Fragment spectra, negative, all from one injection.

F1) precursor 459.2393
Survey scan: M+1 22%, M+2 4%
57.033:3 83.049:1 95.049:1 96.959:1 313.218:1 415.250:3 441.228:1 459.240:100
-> C26H35O7-; most likely C26H36O7 as [M-H]-. No structure assigned. RT 178 s.

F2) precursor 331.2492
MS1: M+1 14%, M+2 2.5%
99.080:1 313.239:2[C18H33O4-] 331.250:100[C18H35O5- (precursor)]
-> Best ion formula, uncertain: C18H35O5-. Another ion of the same compound would help confirm this. RT 188 s.

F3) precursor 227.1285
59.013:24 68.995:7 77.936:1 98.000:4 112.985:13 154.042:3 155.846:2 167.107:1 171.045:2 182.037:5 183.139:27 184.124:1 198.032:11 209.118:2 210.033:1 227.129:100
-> The ion is C12H19O4-. May be an in-source fragment. The spectrum may be mixed. RT 225 s.

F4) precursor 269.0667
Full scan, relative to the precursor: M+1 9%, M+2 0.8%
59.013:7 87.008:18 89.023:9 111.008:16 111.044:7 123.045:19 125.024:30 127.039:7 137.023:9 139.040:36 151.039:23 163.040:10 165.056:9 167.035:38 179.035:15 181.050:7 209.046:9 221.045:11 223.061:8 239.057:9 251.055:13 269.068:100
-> Precursor loses CH2O to 239.057, CH2O2 to 223.061, C2H4O2 to 209.046, C5H8O4 to 137.023. RT 237 s.

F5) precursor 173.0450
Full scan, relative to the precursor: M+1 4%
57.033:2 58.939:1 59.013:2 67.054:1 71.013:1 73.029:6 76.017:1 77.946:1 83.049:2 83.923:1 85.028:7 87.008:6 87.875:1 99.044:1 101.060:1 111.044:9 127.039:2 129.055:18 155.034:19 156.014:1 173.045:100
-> Best ion formula, uncertain: C7H9O5-. This scan alone may not settle the call. RT 335 s.

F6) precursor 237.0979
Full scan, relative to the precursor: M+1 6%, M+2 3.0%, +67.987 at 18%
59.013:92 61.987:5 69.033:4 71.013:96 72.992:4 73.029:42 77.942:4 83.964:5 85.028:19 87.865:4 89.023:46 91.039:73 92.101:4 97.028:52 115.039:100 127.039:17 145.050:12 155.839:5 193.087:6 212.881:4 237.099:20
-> C9H17O7-; most likely C9H18O7 as [M-H]-. No structure assigned. RT 460 s.

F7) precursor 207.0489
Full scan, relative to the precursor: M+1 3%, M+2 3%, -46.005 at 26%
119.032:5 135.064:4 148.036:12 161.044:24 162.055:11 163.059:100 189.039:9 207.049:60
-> Candidate ion formulas, none certain: C11H11O2S- (54% of fragment height). If C11H11O2S-: peaks explained: 189.039 C11H9OS-, 163.059 C10H11S-, 161.044 C10H9S-. Precursor loses CO2 to 163.059, CH2O2 to 161.044. RT 463 s.

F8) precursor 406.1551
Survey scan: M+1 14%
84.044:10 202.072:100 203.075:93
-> The ion is C16H25N2O10-. The selected precursor is its M+1 isotope peak. RT 476 s.

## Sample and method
Source: Homo sapiens
Mass spectrometer: Thermo Q Exactive HF hybrid Orbitrap
Sample: material: feces; clinical group: peanut allergic; chromatography: HILIC; SeQuant ZIC-pHILIC (150 x 2.1 mm,5um); allergic infant: Allergic 8 yrs
Data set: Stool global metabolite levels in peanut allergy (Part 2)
